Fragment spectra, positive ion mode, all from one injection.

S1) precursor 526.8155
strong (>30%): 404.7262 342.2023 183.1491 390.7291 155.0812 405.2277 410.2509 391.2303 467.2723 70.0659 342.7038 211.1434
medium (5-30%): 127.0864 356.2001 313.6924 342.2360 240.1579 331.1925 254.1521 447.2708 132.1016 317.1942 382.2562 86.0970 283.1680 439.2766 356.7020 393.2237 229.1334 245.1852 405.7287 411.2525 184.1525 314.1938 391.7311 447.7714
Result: Low-mass fragments fit 86.0970 C5H12N+, 70.0659 C4H8N+. Commonly read as 70.0659 (proline immonium), though other structures fit. Retention time: 264 s.

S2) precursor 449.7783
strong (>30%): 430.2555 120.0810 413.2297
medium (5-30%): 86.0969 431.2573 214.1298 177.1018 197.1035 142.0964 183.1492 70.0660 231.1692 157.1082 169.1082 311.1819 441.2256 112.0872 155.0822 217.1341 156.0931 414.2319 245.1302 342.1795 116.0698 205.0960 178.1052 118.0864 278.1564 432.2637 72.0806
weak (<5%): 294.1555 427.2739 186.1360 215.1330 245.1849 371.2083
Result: Low-mass fragments fit 120.0810 C8H10N+, 118.0864 C5H12NO2+, 116.0698 C5H10NO2+, 86.0969 C5H12N+, 72.0806 C4H10N+, 70.0660 C4H8N+. Commonly read as 120.0810 (phenylalanine immonium), 86.0969 (leucine or isoleucine immonium), 70.0660 (proline immonium), though other structures fit. Retention time: 264 s.

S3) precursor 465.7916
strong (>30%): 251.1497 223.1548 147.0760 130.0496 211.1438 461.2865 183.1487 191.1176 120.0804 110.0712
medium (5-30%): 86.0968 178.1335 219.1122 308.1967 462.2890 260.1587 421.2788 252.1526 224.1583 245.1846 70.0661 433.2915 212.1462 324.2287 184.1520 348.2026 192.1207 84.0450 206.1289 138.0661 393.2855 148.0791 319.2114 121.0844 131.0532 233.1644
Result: Low-mass fragments fit 147.0760 C5H11N2O3+, 130.0496 C5H8NO3+, 120.0804 C8H10N+, 86.0968 C5H12N+, 84.0450 C4H6NO+, 70.0661 C4H8N+. Commonly read as 120.0804 (phenylalanine immonium), 86.0968 (leucine or isoleucine immonium), though other structures fit. Retention time: 264 s.

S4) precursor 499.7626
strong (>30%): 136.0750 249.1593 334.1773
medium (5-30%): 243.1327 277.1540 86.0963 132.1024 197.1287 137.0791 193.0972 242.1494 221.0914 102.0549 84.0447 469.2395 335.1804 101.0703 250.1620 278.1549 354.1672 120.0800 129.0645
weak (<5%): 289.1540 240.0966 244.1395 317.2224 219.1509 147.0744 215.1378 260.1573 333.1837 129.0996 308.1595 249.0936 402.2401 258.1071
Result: Low-mass fragments fit 132.1024 C6H14NO2+, 120.0800 C8H10N+, 102.0549 C4H8NO2+, 101.0703 C4H9N2O+, 86.0963 C5H12N+, 84.0447 C4H6NO+. Commonly read as 86.0963 (leucine or isoleucine immonium), though other structures fit. Retention time: 266 s.

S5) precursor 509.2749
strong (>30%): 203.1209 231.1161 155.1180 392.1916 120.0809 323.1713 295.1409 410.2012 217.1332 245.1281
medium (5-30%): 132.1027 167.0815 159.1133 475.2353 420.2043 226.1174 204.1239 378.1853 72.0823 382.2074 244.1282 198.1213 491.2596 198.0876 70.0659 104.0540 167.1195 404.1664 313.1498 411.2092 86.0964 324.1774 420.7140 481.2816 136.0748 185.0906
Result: Precursor loses CO to 481.2816. Low-mass fragments fit 132.1027 C6H14NO2+, 120.0809 C8H10N+, 86.0964 C5H12N+, 70.0659 C4H8N+. Commonly read as 120.0809 (phenylalanine immonium), though other structures fit. Retention time: 268 s.

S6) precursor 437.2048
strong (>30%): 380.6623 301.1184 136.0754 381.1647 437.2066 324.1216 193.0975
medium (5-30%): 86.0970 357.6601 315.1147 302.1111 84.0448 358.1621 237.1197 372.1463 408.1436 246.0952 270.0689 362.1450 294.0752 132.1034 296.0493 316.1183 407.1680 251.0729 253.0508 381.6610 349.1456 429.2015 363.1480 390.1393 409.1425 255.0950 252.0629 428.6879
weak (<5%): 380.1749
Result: Low-mass fragments fit 86.0970 C5H12N+, 84.0448 C4H6NO+. Commonly read as 86.0970 (leucine or isoleucine immonium), though other structures fit. Retention time: 268 s.

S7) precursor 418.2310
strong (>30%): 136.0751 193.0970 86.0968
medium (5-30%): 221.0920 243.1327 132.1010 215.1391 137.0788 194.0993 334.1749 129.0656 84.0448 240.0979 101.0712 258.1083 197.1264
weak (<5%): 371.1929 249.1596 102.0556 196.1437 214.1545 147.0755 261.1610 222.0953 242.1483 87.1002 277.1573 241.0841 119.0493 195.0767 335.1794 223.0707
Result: Low-mass fragments fit 129.0656 C5H9N2O2+, 101.0712 C4H9N2O+, 86.0968 C5H12N+, 84.0448 C4H6NO+. Commonly read as 86.0968 (leucine or isoleucine immonium), though other structures fit. Retention time: 269 s.

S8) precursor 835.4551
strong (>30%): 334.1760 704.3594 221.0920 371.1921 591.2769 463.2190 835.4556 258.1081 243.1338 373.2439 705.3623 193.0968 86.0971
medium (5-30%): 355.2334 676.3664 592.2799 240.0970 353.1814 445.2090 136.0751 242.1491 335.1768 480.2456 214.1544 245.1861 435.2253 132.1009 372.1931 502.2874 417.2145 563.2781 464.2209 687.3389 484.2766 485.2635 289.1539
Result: C39H63N8O12+; most likely C39H62N8O12 as [M+H]+. No structure assigned. Likely class: Carboxylic acids and derivatives. Retention time: 269 s.
Annotated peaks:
- m/z 86.0971 C5H12N+
- m/z 132.1009 C6H14NO2+
- m/z 136.0751 C8H10NO+
- m/z 193.0968 C10H13N2O2+
- m/z 214.1544 C10H20N3O2+
- m/z 221.0920 C11H13N2O3+
- m/z 240.0970 C10H14N3O4+
- m/z 242.1491 C11H20N3O3+
- m/z 245.1861 C12H25N2O3+
- m/z 289.1539 C16H21N2O3+
- m/z 835.4556 precursor

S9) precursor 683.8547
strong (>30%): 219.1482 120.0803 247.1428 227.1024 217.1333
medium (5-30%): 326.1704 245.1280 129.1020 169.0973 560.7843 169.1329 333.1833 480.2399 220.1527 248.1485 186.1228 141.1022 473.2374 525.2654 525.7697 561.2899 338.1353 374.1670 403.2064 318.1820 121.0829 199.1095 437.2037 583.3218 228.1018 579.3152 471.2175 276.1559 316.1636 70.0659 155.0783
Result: Low-mass fragments fit 120.0803 C8H10N+, 70.0659 C4H8N+. Commonly read as 120.0803 (phenylalanine immonium), though other structures fit. Retention time: 271 s.

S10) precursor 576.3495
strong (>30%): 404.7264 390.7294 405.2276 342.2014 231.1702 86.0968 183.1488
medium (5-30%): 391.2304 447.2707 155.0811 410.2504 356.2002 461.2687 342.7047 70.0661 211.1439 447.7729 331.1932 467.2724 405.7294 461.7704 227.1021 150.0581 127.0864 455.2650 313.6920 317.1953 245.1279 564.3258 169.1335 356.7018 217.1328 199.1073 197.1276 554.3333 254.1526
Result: Tentative composition C28H46N7O6+. The call may need more than this one scan. Retention time: 272 s.
Annotated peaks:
- m/z 70.0661 C4H8N+
- m/z 86.0968 C5H12N+
- m/z 127.0864 C6H11N2O+
- m/z 155.0811 C7H11N2O2+
- m/z 169.1335 C9H17N2O+
- m/z 183.1488 C10H19N2O+
- m/z 197.1276 C10H17N2O2+
- m/z 199.1073 C9H15N2O3+
- m/z 211.1439 C11H19N2O2+
- m/z 217.1328 C13H17N2O+
- m/z 227.1021 C10H15N2O4+
- m/z 231.1702 C11H23N2O3+
- m/z 245.1279 C14H17N2O2+
- m/z 254.1526 C17H20NO+
- m/z 391.2304 C15H31N6O6+
- m/z 405.2276 C23H33O6+
- m/z 410.2504 C18H32N7O4+
- m/z 455.2650 C25H35N4O4+
- m/z 461.2687 C26H33N6O2+
- m/z 467.2724 C22H37N5O6+•

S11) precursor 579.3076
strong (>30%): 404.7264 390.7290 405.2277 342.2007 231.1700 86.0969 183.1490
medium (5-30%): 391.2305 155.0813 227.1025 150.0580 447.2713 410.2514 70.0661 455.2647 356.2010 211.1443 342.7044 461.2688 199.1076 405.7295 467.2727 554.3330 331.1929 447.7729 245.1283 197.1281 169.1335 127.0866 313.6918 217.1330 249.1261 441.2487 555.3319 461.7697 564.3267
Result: Low-mass fragments fit 86.0969 C5H12N+, 70.0661 C4H8N+. Commonly read as 86.0969 (leucine or isoleucine immonium), 70.0661 (proline immonium), though other structures fit. Retention time: 272 s.

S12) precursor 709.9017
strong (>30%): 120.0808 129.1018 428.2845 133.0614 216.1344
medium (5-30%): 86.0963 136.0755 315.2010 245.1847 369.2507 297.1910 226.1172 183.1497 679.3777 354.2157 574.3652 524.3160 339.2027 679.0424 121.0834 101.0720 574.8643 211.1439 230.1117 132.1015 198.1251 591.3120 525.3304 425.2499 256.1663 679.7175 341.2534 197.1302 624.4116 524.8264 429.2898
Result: Low-mass fragments fit 120.0808 C8H10N+, 86.0963 C5H12N+. Commonly read as 120.0808 (phenylalanine immonium), 86.0963 (leucine or isoleucine immonium), though other structures fit. Retention time: 273 s.

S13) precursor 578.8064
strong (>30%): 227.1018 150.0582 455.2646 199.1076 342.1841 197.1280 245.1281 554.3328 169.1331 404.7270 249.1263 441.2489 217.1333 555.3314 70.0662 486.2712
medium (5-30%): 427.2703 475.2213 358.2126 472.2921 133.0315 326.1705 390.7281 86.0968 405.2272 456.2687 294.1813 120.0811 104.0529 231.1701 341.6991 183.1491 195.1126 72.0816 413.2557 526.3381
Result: Low-mass fragments fit 120.0811 C8H10N+, 86.0968 C5H12N+, 72.0816 C4H10N+, 70.0662 C4H8N+. Commonly read as 120.0811 (phenylalanine immonium), 86.0968 (leucine or isoleucine immonium), 70.0662 (proline immonium), though other structures fit. Retention time: 273 s.

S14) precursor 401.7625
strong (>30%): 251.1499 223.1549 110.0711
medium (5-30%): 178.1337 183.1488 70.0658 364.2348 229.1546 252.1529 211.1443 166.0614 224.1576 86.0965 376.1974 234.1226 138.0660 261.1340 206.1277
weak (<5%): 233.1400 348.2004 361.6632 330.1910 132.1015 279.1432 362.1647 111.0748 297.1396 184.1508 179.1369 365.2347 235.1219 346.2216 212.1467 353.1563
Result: Low-mass fragments fit 86.0965 C5H12N+, 70.0658 C4H8N+. Commonly read as 70.0658 (proline immonium), though other structures fit. Retention time: 274 s.

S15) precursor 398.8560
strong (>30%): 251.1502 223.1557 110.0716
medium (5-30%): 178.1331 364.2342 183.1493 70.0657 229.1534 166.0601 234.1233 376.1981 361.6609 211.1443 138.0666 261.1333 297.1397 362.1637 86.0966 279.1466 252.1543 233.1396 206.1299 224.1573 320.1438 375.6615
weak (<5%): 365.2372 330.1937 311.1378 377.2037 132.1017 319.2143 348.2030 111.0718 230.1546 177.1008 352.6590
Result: Low-mass fragments fit 86.0966 C5H12N+, 70.0657 C4H8N+. Commonly read as 70.0657 (proline immonium), though other structures fit. Retention time: 274 s.

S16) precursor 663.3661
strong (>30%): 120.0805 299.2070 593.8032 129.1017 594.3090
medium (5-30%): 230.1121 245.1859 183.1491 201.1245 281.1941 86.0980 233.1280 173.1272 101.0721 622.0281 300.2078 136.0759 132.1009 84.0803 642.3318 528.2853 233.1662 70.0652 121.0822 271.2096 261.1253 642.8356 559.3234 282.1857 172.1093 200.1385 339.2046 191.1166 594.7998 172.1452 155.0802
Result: Low-mass fragments fit 120.0805 C8H10N+, 84.0803 C5H10N+, 70.0652 C4H8N+. Commonly read as 120.0805 (phenylalanine immonium), though other structures fit. Retention time: 275 s.

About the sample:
Source given for the study: food metagenome
Mass spectrometer: maXis
Method: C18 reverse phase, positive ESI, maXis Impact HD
Material: food
Extract: ethanol-water
Study: GFOP - Food - Plate1-26;28
Tags: Food, Global FoodOmics, GFOP, Beverage
